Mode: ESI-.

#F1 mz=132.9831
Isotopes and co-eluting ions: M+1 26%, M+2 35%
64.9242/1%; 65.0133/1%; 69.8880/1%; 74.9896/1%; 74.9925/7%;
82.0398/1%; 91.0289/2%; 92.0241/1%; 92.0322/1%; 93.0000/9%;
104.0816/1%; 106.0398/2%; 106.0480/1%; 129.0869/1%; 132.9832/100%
No confident formula. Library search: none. RT = 570 s CE 35.

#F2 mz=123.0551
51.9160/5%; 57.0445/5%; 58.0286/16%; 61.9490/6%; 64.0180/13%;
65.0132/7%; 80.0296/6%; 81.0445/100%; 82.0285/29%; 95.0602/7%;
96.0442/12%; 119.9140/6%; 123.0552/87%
Losses from the precursor: HCN to 96.0442, C2H2O to 81.0445. By mass alone: 95.0602 C5H7N2-, 82.0285 C4H4NO-, 81.0445 C4H5N2-, 64.0180 C4H2N-. No confident formula. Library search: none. RT = 565 s CE 35.

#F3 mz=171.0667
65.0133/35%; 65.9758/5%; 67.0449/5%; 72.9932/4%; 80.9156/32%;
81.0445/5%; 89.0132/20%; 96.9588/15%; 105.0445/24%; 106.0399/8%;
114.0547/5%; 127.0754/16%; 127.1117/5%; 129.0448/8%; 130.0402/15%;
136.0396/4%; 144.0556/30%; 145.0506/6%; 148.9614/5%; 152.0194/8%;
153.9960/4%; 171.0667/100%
Losses from the precursor: HCN to 144.0556, CO2 to 127.0754. By mass alone: 145.0506 C7H5N4-, 129.0448 C8H5N2-, 127.0754 C7H11O2-, 81.0445 C4H5N2-. No confident formula. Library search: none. RT = 573 s CE 35.

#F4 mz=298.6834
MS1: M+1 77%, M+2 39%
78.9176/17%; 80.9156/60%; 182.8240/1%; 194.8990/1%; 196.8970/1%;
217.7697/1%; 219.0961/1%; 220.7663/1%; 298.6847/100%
Reads as inorganic or metal-containing ion. (p = 0.80). RT = 572 s CE 35.

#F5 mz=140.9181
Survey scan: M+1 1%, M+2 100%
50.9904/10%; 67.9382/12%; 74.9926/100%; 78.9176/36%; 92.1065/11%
Reads as inorganic or metal-containing ion. A better scan would help confirm this. (p = 0.78). RT = 572 s CE 35.

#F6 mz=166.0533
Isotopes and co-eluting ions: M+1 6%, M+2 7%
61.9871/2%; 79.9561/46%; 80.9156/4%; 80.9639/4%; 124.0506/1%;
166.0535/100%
Reads as inorganic or metal-containing ion. (p = 0.80). RT = 566 s CE 35.

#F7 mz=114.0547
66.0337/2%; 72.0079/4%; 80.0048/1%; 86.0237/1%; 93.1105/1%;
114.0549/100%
Losses from the precursor: C2H4 to 86.0237, C3H6 to 72.0079. By mass alone: 86.0237 C3H4NO2-, 72.0079 C2H2NO2-, 66.0337 C4H4N-. No confident formula. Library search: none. RT = 567 s CE 35.

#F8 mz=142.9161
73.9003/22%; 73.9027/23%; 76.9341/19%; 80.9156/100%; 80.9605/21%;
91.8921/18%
Reads as inorganic or metal-containing ion. (p = 0.65). RT = 569 s CE 35.

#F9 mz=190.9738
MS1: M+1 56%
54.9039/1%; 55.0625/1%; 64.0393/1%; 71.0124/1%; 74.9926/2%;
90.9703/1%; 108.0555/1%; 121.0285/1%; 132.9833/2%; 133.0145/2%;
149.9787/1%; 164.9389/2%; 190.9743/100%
Reads as inorganic or metal-containing ion. A better scan would help confirm this. (p = 0.78). RT = 565 s CE 35.

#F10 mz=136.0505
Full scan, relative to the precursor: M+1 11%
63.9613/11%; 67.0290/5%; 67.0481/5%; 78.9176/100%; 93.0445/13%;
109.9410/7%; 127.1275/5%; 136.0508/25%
Losses from the precursor: HNCO to 93.0445. By mass alone: 93.0445 C5H5N2-, 67.0290 C3H3N2-. No confident formula. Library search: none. RT = 572 s CE 35.

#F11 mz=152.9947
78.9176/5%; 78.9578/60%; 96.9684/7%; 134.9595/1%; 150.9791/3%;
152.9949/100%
Reads as inorganic or metal-containing ion. (p = 0.80). RT = 575 s CE 35.

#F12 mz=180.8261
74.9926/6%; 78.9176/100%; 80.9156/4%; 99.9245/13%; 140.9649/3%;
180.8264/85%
Reads as inorganic or metal-containing ion. (p = 0.80). RT = 562 s CE 35.

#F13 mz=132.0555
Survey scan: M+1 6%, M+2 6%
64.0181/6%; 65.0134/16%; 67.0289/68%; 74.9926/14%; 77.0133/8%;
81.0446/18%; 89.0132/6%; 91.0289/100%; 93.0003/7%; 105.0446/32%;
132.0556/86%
Losses from the precursor: HCN to 105.0446. By mass alone: 105.0446 C6H5N2-, 91.0289 C5H3N2-, 64.0181 C4H2N-. No confident formula. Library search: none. RT = 572 s CE 35.

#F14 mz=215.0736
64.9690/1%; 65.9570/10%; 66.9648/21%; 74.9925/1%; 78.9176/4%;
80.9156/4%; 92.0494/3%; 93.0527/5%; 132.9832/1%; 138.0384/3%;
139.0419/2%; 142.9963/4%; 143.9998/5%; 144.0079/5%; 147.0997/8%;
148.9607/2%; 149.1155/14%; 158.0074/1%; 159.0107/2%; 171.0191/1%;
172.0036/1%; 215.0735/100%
Losses from the precursor: C4H8 to 159.0107. No confident formula. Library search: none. RT = 576 s CE 35.

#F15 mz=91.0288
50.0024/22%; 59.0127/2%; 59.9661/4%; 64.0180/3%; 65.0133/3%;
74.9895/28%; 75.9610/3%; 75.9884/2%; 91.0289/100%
By mass alone: 64.0180 C4H2N-. No confident formula. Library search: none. The spectrum may be mixed. RT = 567 s CE 35.

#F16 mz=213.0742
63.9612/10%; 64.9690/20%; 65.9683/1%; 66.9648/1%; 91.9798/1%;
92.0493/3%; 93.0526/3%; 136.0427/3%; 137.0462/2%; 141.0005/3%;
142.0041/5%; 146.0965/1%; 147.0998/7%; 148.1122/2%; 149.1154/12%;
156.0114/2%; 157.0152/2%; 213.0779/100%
By mass alone: 92.0493 C6H6N-. No confident formula. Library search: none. The spectrum may be mixed. RT = 574 s CE 35.

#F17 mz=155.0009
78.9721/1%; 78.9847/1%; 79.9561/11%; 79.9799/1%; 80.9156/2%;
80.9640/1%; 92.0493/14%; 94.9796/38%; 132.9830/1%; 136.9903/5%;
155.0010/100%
Reads as inorganic or metal-containing ion. (p = 0.80). RT = 568 s CE 35.

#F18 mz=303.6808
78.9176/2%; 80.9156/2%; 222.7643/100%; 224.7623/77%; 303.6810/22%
Reads as inorganic or metal-containing ion. (p = 0.80). RT = 565 s CE 35.

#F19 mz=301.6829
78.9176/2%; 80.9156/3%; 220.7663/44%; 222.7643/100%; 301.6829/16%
Reads as inorganic or metal-containing ion. (p = 0.80). RT = 567 s CE 35.

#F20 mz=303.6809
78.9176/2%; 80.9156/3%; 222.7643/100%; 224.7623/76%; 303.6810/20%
Reads as inorganic or metal-containing ion. (p = 0.80). RT = 577 s CE 35.

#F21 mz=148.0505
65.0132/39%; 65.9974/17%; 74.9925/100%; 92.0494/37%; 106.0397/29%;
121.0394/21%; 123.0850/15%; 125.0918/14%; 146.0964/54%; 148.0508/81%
Losses from the precursor: HCN to 121.0394, C2H2O to 106.0397. By mass alone: 106.0397 C5H4N3-, 92.0494 C6H6N-. No confident formula. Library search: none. RT = 573 s CE 35.

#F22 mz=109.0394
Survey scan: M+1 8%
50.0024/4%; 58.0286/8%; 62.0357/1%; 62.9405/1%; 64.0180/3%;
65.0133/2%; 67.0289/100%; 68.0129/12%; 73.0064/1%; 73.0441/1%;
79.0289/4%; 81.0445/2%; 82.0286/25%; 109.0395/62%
Losses from the precursor: HCN to 82.0286, C2H2O to 67.0289. By mass alone: 82.0286 C4H4NO-, 68.0129 C3H2NO-, 67.0289 C3H3N2-. No confident formula. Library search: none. RT = 575 s CE 35.

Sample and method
Mass spectrometer: Q Exactive
Run details: method: HILIC negative mode DDA; latitude and longitude as deposited: 48.15 N, 123.01 W; dose: 90 nM; treatment: 13C7,15N-labelled homarine; setting: Puget Sound seawater, 8 m depth, summer; material: marine particulate matter on filter; time: 48 hours
Data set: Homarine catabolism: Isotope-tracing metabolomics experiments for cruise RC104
